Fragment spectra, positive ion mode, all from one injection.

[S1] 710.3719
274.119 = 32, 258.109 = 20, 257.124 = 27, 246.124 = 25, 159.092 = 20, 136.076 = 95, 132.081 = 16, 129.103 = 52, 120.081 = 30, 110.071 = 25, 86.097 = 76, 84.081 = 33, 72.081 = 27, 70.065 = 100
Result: By mass alone: 159.092 C10H11N2+, 136.076 C8H10NO+, 132.081 C9H10N+, 129.103 C6H13N2O+, 120.081 C8H10N+, 110.071 C5H8N3+, 86.097 C5H12N+, 84.081 C5H10N+, 72.081 C4H10N+, 70.065 C4H8N+. No confident formula. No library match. RT 149 s.

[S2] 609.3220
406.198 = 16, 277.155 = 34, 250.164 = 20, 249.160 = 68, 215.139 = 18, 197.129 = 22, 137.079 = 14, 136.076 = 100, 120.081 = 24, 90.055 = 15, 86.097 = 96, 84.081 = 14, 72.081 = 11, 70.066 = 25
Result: C26H46N6NaO9+; most likely C26H46N6O9 as [M+Na]+. No structure assigned. Another ion of the same compound would help confirm this. RT 160 s.
Peak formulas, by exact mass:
  70.066 C4H8N+
  72.081 C4H10N+
  84.081 C5H10N+
  86.097 C5H12N+
  90.055 C3H8NO2+
  120.081 C8H10N+
  136.076 C8H10NO+
  197.129 C10H17N2O2+
  215.139 C10H19N2O3+
  249.160 C14H21N2O2+
  277.155 C15H21N2O3+
  406.198 C20H28N3O6+

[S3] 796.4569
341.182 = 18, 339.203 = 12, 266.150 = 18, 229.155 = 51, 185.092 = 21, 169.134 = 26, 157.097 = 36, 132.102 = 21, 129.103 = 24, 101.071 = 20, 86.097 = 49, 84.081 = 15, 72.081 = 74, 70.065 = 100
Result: By mass alone: 169.134 C9H17N2O+, 157.097 C7H13N2O2+, 132.102 C6H14NO2+, 129.103 C6H13N2O+, 101.071 C4H9N2O+, 86.097 C5H12N+, 84.081 C5H10N+, 72.081 C4H10N+, 70.065 C4H8N+. No confident formula. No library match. RT 160 s.

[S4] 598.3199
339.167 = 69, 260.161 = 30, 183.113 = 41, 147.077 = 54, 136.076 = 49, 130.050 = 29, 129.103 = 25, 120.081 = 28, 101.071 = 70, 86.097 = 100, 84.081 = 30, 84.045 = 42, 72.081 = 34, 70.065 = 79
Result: C26H44N7O9+; most likely C26H43N7O9 as [M+H]+. No structure assigned. RT 152 s.
Peak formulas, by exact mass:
  70.065 C4H8N+
  72.081 C4H10N+
  84.045 C4H6NO+
  84.081 C5H10N+
  86.097 C5H12N+
  101.071 C4H9N2O+
  120.081 C8H10N+
  129.103 C6H13N2O+
  130.050 C5H8NO3+
  136.076 C8H10NO+
  147.077 C5H11N2O3+
  183.113 C9H15N2O2+
  260.161 C11H22N3O4+
Structure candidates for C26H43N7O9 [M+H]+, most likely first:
  CC(C)CC(NC(=O)C(CCC(N)=O)NC(=O)C(NC(=O)C1CCC(=O)N1)C(C)C)C(=O)NC(CCC(N)=O)C(=O)O (in silico): 10%
  not listed: 90%

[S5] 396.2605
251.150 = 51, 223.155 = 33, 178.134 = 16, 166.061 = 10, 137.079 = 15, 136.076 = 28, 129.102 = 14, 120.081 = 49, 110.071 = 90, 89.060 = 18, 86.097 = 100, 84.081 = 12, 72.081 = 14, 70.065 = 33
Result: By mass alone: 136.076 C8H10NO+, 129.102 C6H13N2O+, 120.081 C8H10N+, 110.071 C5H8N3+, 89.060 C4H9O2+, 86.097 C5H12N+, 84.081 C5H10N+, 72.081 C4H10N+, 70.065 C4H8N+. Tentative formulas, best first: C19H34N5O4+, score 0.40. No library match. RT 154 s.

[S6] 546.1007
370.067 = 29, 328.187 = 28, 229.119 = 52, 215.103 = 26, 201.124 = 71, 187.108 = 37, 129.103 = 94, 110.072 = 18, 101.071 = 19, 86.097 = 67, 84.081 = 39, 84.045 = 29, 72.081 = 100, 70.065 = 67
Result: By mass alone: 129.103 C6H13N2O+, 110.072 C5H8N3+, 101.071 C4H9N2O+, 86.097 C5H12N+, 84.081 C5H10N+, 84.045 C4H6NO+, 72.081 C4H10N+, 70.065 C4H8N+. No confident formula. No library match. RT 144 s.

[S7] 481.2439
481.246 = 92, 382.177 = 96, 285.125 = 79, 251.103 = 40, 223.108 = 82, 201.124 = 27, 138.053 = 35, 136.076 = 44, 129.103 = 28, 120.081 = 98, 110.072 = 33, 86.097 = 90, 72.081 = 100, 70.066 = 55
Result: C21H38N4NaO5S+; most likely C21H38N4O5S as [M+Na]+. No structure assigned. Another ion of the same compound would help confirm this. RT 162 s.
Peak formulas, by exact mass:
  70.066 C4H8N+
  72.081 C4H10N+
  86.097 C5H12N+
  110.072 C5H8N3+
  120.081 C8H10N+
  129.103 C6H13N2O+
  136.076 C8H10NO+
  138.053 C5H9NNaO2+
  201.124 C9H17N2O3+
  223.108 C11H15N2O3+
  251.103 C12H15N2O4+
  382.177 C16H29N3NaO4S+ (loss of C5H9NO)
  481.246 C21H38N4NaO5S+ (precursor)

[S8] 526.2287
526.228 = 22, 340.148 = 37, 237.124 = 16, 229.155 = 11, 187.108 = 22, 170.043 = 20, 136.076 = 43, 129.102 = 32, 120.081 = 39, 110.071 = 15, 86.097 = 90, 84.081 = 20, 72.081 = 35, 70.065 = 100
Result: C24H33N5NaO7+; most likely C24H33N5O7 as [M+Na]+. No structure assigned. Class: Polypeptides. Another ion of the same compound would help confirm this. RT 163 s.
Peak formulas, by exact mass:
  70.065 C4H8N+
  72.081 C4H10N+
  84.081 C5H10N+
  86.097 C5H12N+
  110.071 C5H8N3+
  120.081 C8H10N+
  129.102 C6H13N2O+
  136.076 C8H10NO+
  170.043 C5H9NNaO4+
  187.108 C8H15N2O3+
  229.155 C11H21N2O3+
  237.124 C12H17N2O3+
  340.148 C13H23N3NaO6+
  526.228 C24H33N5NaO7+ (precursor)

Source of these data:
Sample origin: Homo sapiens
MS platform: Q Exactive
Study design: The design supports comparisons over treatment time and between disease groups.
Preparation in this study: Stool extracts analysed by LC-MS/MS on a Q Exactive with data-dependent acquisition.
Sample metadata: time: week 1; clinical group: Crohn's disease; material: feces
Data set: Untargeted Metabolomics Samples UCSD
Tags: untargeted metabolomics, LCMS
